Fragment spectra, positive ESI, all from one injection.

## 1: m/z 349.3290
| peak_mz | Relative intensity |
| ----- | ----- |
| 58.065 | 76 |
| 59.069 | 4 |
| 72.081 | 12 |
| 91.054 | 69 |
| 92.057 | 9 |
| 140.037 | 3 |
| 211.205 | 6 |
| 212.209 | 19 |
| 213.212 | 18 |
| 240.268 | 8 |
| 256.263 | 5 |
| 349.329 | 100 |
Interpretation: Low-mass fragments fit 91.054 C7H7+, 72.081 C4H10N+, 58.065 C3H8N+. No confident formula. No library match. RT = 6.1 min

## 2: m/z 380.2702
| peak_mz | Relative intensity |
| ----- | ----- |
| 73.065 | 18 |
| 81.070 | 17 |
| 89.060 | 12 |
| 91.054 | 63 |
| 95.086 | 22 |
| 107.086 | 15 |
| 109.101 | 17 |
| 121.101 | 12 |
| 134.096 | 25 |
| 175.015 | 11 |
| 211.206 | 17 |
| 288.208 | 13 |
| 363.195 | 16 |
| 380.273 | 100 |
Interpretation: Low-mass fragments fit 134.096 C9H12N+, 121.101 C9H13+, 109.101 C8H13+, 107.086 C8H11+, 95.086 C7H11+, 91.054 C7H7+, 89.060 C4H9O2+, 81.070 C6H9+, 73.065 C4H9O+. No confident formula. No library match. RT = 6.3 min

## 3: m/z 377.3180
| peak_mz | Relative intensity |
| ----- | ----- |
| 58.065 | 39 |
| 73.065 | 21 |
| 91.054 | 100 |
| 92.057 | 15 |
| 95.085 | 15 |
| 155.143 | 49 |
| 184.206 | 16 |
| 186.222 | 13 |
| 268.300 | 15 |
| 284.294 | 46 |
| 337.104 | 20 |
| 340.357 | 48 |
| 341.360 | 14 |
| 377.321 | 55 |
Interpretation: Low-mass fragments fit 155.143 C10H19O+, 95.085 C7H11+, 91.054 C7H7+, 73.065 C4H9O+, 58.065 C3H8N+. No confident formula. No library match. RT = 6.3 min

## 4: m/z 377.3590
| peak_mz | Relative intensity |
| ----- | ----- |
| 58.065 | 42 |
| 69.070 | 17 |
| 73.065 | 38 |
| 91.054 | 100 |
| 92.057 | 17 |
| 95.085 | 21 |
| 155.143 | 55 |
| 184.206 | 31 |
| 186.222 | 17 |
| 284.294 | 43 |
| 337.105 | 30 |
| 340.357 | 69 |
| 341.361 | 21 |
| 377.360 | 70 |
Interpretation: Low-mass fragments fit 155.143 C10H19O+, 95.085 C7H11+, 91.054 C7H7+, 73.065 C4H9O+, 69.070 C5H9+, 58.065 C3H8N+. No confident formula. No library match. RT = 6.3 min

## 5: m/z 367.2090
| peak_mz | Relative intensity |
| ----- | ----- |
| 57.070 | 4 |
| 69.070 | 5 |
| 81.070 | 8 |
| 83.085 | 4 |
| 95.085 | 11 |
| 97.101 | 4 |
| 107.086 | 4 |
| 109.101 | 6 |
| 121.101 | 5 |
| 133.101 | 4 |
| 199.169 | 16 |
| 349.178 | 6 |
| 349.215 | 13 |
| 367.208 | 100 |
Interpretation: Tentative composition C18H32NaO6+. The call may need more than this one scan. RT = 6.2 min.
Fragment ions: 367.208 = precursor | 199.169 = C12H23O2+ | 133.101 = C10H13+ | 121.101 = C9H13+ | 109.101 = C8H13+ | 107.086 = C8H11+ | 97.101 = C7H13+ | 95.085 = C7H11+ | 83.085 = C6H11+ | 81.070 = C6H9+ | 69.070 = C5H9+ | 57.070 = C4H9+

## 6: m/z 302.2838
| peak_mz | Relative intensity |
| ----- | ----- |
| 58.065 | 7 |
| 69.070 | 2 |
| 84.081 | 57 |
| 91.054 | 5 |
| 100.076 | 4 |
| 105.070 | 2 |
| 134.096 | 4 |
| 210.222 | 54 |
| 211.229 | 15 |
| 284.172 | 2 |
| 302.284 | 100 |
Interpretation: Ion C21H36N+, likely [M]+ of C21H36N; structure open. RT = 6.2 min.
Possible structures for C21H36N [M]+ (probability): benzyl-dodec-1-enyl-dimethylazanium, CCCCCCCCCCC=C[N+](C)(C)Cc1ccccc1: 0.30 | something else: 0.70
Fragment ions: 302.284 = precursor | 210.222 = C14H28N+ | 134.096 = C9H12N+ | 105.070 = C8H9+ | 91.054 = C7H7+ | 84.081 = C5H10N+ | 69.070 = C5H9+ | 58.065 = C3H8N+

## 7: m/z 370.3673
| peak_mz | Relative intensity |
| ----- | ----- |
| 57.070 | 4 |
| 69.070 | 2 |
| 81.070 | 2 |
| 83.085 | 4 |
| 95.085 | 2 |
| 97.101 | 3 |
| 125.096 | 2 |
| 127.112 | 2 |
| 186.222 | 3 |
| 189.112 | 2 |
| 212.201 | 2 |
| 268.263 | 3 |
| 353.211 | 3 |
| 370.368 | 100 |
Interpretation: Tentative composition C23H48NO2+. RT = 6.2 min.
Fragment ions: 370.368 = precursor | 268.263 = C17H34NO+ | 212.201 = C13H26NO+ | 186.222 = C12H28N+ | 127.112 = C8H15O+ | 125.096 = C8H13O+ | 97.101 = C7H13+ | 95.085 = C7H11+ | 83.085 = C6H11+ | 81.070 = C6H9+ | 69.070 = C5H9+ | 57.070 = C4H9+

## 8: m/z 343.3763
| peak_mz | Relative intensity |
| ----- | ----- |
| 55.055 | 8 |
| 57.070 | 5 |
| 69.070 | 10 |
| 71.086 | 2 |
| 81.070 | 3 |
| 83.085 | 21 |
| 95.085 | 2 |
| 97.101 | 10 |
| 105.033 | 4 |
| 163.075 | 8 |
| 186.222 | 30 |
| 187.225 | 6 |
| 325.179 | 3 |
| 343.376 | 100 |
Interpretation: Tentative composition C22H48NO+. The selected precursor is its M+1 isotope peak. RT = 6.2 min

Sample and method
Source given for the study: built environment
Instrument: Q Exactive
Material: plastic surface swab
Surface location: water_fountain
Extract: 50% ethanol
Setting: research building
Method: C18 positive ESI Q Exactive Plus
Data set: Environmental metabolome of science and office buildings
